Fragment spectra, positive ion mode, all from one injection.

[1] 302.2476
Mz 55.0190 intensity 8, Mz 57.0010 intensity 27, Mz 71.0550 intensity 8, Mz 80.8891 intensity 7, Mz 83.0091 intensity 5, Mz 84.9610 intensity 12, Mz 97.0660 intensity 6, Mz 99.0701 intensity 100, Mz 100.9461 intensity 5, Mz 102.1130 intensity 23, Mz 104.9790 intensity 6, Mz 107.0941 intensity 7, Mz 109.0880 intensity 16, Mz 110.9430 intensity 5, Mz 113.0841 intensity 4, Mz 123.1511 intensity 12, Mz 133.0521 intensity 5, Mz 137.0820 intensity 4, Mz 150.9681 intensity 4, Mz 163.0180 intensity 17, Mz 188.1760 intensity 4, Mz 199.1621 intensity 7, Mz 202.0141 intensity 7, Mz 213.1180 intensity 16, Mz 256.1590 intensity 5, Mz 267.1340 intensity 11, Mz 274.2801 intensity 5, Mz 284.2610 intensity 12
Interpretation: Tentative composition C20H32NO+. Much of the strong signal is not assigned to this ion. Eluted at 2022 s.

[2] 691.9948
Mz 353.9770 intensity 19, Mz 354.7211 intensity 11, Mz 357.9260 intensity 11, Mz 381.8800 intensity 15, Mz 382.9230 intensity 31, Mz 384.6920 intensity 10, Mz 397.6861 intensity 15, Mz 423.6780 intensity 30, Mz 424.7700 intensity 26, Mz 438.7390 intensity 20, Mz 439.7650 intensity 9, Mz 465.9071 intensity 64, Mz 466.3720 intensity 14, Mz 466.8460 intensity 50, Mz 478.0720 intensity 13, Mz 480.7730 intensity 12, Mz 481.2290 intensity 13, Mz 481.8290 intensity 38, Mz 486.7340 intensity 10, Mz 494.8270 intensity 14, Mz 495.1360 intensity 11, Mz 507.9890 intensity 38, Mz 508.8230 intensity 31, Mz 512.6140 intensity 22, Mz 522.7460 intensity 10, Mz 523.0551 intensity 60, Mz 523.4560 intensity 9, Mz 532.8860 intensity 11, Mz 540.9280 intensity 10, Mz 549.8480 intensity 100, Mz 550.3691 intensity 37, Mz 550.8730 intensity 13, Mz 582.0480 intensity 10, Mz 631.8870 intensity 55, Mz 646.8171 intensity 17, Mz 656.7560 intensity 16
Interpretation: Likely inorganic or metal-containing ion. Confidence 0.65. Eluted at 2025 s.

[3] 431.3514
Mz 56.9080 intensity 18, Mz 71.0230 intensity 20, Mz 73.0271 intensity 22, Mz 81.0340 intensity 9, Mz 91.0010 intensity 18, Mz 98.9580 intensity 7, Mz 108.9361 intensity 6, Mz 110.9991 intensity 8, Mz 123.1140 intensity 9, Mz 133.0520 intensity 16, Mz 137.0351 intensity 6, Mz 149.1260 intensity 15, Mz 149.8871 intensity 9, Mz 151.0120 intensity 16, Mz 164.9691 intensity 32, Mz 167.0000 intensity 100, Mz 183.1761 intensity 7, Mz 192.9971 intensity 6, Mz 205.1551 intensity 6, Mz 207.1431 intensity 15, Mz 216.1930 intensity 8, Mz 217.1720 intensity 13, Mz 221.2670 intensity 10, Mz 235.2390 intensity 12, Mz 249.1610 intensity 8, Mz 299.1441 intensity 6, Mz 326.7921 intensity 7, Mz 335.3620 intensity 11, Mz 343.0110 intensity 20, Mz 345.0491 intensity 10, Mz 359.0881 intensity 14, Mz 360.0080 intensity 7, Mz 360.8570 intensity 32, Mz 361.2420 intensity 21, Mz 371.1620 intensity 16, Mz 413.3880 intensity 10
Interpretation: Tentative composition C28H47O3+. A better scan would help confirm this. Much of the strong signal is not assigned to this ion. Eluted at 2025 s.

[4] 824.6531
Mz 184.0370 intensity 100 id C4H11NO5P+, Mz 185.0401 intensity 10, Mz 305.9961 intensity 6, Mz 642.6080 intensity 15, Mz 642.9670 intensity 4, Mz 766.7260 intensity 10
Interpretation: Probably PC O-40:4, C48H90NO7P, as [M+H]+. Confidence 0.74. Eluted at 2027 s.

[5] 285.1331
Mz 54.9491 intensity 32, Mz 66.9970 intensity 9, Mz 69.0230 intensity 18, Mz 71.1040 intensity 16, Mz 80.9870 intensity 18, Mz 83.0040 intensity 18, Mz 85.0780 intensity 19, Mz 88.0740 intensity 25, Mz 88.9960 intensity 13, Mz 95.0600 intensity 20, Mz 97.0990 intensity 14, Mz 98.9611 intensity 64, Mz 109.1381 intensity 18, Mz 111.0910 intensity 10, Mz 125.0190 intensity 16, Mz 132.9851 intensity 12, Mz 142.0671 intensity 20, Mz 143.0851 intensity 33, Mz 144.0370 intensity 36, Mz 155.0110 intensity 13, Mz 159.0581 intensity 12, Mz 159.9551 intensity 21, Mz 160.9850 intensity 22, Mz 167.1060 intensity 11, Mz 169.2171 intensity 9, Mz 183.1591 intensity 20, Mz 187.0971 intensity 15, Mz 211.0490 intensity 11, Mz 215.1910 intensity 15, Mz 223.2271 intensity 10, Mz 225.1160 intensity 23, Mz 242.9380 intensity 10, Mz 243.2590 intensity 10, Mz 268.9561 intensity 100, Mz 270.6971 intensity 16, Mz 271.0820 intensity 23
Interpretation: Formula: undetermined. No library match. Eluted at 2024 s.

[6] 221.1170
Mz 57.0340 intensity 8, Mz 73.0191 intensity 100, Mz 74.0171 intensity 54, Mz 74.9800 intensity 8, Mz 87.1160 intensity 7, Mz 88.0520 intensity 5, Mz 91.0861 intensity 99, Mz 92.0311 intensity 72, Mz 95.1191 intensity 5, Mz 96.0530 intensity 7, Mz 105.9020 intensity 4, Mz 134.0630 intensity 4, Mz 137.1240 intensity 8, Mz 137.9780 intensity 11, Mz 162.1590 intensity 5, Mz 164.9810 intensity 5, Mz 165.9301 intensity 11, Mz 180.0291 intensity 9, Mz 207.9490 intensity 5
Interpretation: Formula: undetermined. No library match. Eluted at 2023 s.

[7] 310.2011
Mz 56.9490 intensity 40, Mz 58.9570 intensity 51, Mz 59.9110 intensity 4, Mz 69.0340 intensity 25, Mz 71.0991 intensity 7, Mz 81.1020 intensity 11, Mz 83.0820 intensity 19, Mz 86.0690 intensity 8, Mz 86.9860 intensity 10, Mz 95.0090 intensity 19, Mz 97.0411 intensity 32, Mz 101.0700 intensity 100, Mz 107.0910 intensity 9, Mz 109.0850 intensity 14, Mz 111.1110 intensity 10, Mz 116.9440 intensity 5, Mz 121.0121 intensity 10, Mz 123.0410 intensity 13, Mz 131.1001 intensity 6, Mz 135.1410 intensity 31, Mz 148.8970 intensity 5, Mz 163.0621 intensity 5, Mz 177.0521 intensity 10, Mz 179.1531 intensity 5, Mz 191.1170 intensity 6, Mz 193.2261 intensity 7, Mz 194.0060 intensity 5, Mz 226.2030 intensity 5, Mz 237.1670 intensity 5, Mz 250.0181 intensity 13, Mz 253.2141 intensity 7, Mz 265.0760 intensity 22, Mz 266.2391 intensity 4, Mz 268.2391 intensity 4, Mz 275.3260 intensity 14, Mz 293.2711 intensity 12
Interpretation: Tentative composition C17H28NO4+. Much of the strong signal is not assigned to this ion. Eluted at 2027 s.

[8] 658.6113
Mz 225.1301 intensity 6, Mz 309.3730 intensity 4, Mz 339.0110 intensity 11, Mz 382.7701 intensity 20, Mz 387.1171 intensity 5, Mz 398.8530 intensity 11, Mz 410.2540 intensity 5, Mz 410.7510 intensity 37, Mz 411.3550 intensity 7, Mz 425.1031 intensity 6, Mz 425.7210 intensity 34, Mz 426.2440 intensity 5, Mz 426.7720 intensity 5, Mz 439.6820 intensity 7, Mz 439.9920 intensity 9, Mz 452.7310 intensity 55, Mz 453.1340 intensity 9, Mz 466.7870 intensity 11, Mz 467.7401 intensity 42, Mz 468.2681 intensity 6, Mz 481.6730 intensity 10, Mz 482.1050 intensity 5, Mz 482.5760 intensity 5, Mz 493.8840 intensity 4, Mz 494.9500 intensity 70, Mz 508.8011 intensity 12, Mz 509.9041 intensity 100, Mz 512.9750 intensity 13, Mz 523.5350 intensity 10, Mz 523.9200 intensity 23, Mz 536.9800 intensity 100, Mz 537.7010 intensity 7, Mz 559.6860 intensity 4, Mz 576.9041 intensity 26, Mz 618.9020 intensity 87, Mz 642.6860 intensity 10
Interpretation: Likely inorganic or metal-containing ion. Confidence 0.65. Eluted at 2027 s.

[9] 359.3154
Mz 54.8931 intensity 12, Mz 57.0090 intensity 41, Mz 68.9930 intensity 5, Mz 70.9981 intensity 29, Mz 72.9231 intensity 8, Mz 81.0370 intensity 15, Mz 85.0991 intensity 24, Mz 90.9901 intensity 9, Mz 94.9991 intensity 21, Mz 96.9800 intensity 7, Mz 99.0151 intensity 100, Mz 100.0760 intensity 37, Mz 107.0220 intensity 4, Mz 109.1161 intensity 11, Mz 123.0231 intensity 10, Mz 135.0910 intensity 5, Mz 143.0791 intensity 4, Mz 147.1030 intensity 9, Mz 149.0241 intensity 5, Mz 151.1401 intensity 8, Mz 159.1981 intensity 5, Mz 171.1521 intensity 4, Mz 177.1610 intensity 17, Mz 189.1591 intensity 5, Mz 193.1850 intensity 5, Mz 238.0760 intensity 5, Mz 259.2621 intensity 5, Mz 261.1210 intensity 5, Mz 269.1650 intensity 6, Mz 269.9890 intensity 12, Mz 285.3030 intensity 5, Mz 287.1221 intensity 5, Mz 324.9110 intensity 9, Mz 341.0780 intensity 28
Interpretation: Formula: undetermined. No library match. Eluted at 2021 s.

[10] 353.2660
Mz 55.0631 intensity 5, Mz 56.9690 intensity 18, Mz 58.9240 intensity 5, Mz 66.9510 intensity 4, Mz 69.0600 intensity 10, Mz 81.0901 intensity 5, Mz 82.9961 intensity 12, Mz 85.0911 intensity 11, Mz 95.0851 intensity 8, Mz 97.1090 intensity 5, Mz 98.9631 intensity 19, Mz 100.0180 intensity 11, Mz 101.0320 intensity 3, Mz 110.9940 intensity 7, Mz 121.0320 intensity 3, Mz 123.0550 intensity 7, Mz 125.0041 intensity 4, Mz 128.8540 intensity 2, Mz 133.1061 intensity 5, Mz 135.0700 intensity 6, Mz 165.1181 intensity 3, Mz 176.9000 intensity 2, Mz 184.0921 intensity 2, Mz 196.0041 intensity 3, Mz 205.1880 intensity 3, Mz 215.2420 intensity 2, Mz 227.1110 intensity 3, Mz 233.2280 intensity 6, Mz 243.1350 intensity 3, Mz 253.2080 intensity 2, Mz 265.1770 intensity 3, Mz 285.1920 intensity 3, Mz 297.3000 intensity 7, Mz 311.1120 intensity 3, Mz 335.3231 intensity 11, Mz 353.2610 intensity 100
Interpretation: Formula: undetermined. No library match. Eluted at 2021 s.

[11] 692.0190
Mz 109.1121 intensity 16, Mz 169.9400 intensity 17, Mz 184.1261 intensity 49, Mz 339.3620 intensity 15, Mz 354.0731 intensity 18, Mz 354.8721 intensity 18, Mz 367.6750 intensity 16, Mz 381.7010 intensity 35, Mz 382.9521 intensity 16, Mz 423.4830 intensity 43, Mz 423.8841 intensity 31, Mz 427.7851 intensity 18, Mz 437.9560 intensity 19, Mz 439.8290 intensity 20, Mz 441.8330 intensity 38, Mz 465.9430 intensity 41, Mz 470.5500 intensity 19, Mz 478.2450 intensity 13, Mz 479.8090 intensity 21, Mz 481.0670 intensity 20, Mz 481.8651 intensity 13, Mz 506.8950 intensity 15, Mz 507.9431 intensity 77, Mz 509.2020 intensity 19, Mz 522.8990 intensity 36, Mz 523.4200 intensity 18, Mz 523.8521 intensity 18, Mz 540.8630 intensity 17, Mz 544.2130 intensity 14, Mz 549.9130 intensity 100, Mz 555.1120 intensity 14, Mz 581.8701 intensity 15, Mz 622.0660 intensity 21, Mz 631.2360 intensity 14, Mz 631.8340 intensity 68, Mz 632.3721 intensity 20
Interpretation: Likely inorganic or metal-containing ion. Confidence 0.65. Eluted at 2023 s.

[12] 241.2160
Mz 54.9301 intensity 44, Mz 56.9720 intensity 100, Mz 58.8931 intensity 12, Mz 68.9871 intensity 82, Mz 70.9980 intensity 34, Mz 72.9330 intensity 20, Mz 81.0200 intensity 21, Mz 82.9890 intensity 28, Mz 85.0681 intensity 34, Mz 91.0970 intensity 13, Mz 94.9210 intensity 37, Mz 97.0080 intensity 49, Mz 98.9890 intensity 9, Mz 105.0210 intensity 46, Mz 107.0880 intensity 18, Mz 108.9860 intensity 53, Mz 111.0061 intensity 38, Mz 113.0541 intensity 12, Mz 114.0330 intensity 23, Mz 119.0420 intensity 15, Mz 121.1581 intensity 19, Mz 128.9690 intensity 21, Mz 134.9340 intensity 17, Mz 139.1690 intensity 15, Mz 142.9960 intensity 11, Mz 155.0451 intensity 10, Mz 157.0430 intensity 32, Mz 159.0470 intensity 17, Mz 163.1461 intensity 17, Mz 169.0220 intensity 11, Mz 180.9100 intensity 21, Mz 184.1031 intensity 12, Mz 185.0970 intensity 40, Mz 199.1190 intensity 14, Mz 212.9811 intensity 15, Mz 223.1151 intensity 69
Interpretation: Formula: undetermined. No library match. Eluted at 2021 s.

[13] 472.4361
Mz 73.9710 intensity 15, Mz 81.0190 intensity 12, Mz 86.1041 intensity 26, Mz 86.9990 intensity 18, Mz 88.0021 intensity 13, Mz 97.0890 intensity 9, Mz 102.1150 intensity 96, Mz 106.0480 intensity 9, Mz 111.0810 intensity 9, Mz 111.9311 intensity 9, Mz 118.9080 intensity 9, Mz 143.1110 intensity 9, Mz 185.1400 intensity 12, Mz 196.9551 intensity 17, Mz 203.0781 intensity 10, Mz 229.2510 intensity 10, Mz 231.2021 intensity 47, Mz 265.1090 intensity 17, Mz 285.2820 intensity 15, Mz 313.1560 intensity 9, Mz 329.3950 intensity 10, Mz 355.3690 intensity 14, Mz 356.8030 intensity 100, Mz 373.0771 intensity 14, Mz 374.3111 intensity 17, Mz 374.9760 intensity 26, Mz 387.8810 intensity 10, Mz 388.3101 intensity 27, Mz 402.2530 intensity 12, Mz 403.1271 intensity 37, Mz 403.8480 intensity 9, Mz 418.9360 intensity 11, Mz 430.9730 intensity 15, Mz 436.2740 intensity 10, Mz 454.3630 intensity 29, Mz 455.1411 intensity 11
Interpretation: Tentative composition C28H58NO4+. Much of the strong signal is not assigned to this ion. Eluted at 2024 s.

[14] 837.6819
Mz 86.0540 intensity 11, Mz 146.9950 intensity 7 id C3H4N2O3P+, Mz 184.0860 intensity 73, Mz 185.0791 intensity 11, Mz 654.5950 intensity 100, Mz 778.6600 intensity 63
Interpretation: Probably SM 42:1;O2, C47H95N2O6P, as [M+Na]+. A better scan would help confirm this. Confidence 0.75. Eluted at 2026 s.

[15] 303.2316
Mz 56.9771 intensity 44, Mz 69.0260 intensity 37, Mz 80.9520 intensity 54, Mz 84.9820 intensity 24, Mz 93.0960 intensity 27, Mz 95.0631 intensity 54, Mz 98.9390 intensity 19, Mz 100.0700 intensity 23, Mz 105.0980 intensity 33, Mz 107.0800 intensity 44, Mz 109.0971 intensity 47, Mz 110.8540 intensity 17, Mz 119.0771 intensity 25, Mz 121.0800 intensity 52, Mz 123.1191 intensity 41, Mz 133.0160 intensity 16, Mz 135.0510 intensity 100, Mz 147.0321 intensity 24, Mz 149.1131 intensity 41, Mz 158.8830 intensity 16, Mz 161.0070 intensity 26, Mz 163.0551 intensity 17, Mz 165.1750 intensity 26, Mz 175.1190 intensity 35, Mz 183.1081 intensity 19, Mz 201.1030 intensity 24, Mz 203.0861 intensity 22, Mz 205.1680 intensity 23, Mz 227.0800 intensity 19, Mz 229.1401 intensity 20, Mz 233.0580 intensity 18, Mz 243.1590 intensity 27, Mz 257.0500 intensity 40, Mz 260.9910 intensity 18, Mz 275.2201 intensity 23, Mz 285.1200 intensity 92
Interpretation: Tentative composition C20H31O2+. Much of the strong signal is not assigned to this ion. Eluted at 2022 s.

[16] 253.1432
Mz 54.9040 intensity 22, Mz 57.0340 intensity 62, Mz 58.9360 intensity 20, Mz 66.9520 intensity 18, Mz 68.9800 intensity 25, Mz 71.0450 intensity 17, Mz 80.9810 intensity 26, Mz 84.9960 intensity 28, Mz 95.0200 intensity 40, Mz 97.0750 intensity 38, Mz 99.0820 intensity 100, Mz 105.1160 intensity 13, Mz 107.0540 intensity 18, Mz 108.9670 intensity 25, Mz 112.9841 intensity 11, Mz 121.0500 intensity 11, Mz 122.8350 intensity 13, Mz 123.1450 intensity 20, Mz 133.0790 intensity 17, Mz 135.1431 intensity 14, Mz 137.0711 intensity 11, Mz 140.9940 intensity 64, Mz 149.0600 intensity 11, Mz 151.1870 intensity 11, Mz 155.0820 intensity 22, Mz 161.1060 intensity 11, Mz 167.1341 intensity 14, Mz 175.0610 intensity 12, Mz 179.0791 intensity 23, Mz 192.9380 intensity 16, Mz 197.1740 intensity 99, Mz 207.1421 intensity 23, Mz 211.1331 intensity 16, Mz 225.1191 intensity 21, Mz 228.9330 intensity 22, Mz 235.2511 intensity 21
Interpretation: Mass differences fit C2H2O to 211.1331. Formula: undetermined. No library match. Eluted at 2027 s.

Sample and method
Organism or sample type: Homo sapiens
Instrument: Orbitrap Eclipse
Preparation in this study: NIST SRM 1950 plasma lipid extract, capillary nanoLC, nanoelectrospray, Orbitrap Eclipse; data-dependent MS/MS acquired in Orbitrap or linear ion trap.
Method: MS/MS in quadrupole linear ion trap
Material: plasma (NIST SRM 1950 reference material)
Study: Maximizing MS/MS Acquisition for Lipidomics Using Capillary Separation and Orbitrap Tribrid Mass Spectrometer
